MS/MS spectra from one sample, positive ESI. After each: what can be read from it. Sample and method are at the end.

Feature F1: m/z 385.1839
large [over 10%]: 121.0594	123.0396 [C5H8NaO2+]	123.0760 [C6H12NaO+]	137.0561 [C6H10NaO2+]	164.0799	179.0654 [C8H12NaO3+]	181.0836	183.0614 [C7H12NaO4+]	195.0986	196.0690	197.0760 [C8H14NaO4+]	225.0761	253.1028 [C11H18NaO5+]	255.1200	311.1497	385.1851. small [up to 10%]: 95.0424	125.0197 [C4H6NaO3+]	138.0618	165.0557	179.1001	193.0781	194.0912	197.1195	221.1112 [C11H18NaO3+]	237.1078 [C11H18NaO4+]	251.1270 [C14H19O4+]	256.1226.
ID: Tentative composition C17H30NaO8+. Eluted at 13.8 min.

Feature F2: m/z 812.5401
large [over 10%]: 123.0394	184.0723 [C5H15NO4P+]	207.9973 [C5H7NO6P+]	264.2693	629.5532. small [up to 10%]: 124.9970	137.0555	138.0526 [C7H8NO2+]	181.0825	185.0759	204.0898	209.0802 [C11H13O4+]	237.1071	255.1176	267.1234	271.1164 [C13H19O6+]	274.0926 [C11H16NO7+]	282.2766 [C18H36NO+]	309.1216 [C16H22O4P+]	383.2017 [C20H31O7+]	605.5490 [C39H73O4+]	606.5533	627.5391	630.5605	631.5783.
ID: Probably PS 38:4, C44H78NO10P, as [M+H]+. A better scan would help confirm this. Eluted at 8.0 min.

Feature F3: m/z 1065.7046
large [over 10%]: 186.0759 [C8H12NO4+]	204.0864 [C8H14NO5+]	252.2669 [C17H34N+]	264.2686 [C18H34N+]	265.2710	282.2807	502.5040	520.5109	521.5138	780.5567 [C44H78NO10+]. small [up to 10%]: 123.0418 [C7H7O2+]	138.0518	144.0653 [C6H10NO3+]	146.9822	168.0639 [C8H10NO3+]	181.0801 [C5H13N2O5+]	184.0707	187.0689 [C7H11N2O4+]	205.0866	239.2367 [C16H31O+]	361.2848	490.5018	522.5188	605.5582 [C38H73N2O3+]	625.5260	682.5533 [C40H76NO7+]	781.5662	808.5829 [C46H82NO10+].
ID: [M+H]+ of C54H100N2O18; a weak lead is CCCCCCCCCCCCCC=CC(O)C(COC1OC(CO)C(OC2OC(CO)C(O)C(OC3OC(CO)C(O)C(O)C3NC(C)=O)C2O)C(O)C1O)NC(=O)CCCCCCCCCCCCCCC or something close to it. Class: Sphingolipids. Eluted at 11.1 min.
Possible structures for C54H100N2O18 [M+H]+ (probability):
- 0.18 CCCCCCCCCCCCCC=CC(O)C(COC1OC(CO)C(OC2OC(CO)C(O)C(OC3OC(CO)C(O)C(O)C3NC(C)=O)C2O)C(O)C1O)NC(=O)CCCCCCCCCCCCCCC
- 0.17 GA2 d18:1/16:0, CCCCCCCCCCCCCC=CC(O)C(COC1OC(CO)C(OC2OC(CO)C(OC3OC(CO)C(O)C(O)C3NC(C)=O)C(O)C2O)C(O)C1O)NC(=O)CCCCCCCCCCCCCCC
- 0.65 not listed

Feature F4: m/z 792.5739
large [over 10%]: 184.0723 [C5H15NO4P+]	185.0769	605.5521	606.5574. small [up to 10%]: 81.0661	86.0925	95.0807	109.0985	123.0388	124.9967	186.0769	265.2508	267.2683	339.2912	341.3083	352.2886	607.5593.
ID: Tentative composition C42H83NO10P+. A better scan would help confirm this. Eluted at 10.6 min.

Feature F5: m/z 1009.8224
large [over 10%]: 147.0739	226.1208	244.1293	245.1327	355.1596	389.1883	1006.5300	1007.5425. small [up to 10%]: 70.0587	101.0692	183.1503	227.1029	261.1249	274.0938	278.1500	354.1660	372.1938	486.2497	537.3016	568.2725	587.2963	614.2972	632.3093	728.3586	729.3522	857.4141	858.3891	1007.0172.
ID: Small ions: 147.0739 C5H11N2O3+, 101.0692 C4H9N2O+. Eluted at 4.4 min.

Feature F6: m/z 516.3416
large [over 10%]: 70.0612	86.0919	132.0987	143.1161 [C7H15N2O+]	171.1113 [C8H15N2O2+]	172.1163	187.1441 [C9H19N2O2+]	215.1384 [C10H19N2O3+]	233.1491 [C10H21N2O4+]	284.1949 [C14H26N3O3+]	328.2210 [C16H30N3O4+]. small [up to 10%]: 74.0567	87.0964	120.0799 [C8H10N+]	130.0446	142.1180	144.1206	152.1056 [C9H14NO+]	169.1318 [C9H17N2O+]	197.1282 [C10H17N2O2+]	216.1424	234.1511	239.1717	325.1623 [C17H25O6+]	346.2361 [C21H32NO3+]	385.2474 [C23H33N2O3+]	434.2408	434.7440.
ID: Likely formula C24H45N5O7 ([M+H]+, ion C24H46N5O7+). Eluted at 4.5 min.

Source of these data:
Organism: Homo sapiens
Instrument: maXis
Run details: extract: ethyl acetate and methanol; method: Bruker maXis Impact II, C18 reversed-phase LC-MS/MS; clinical group: cystic fibrosis; material: sputum
Data set: Longitudinal CF Sputum Samples
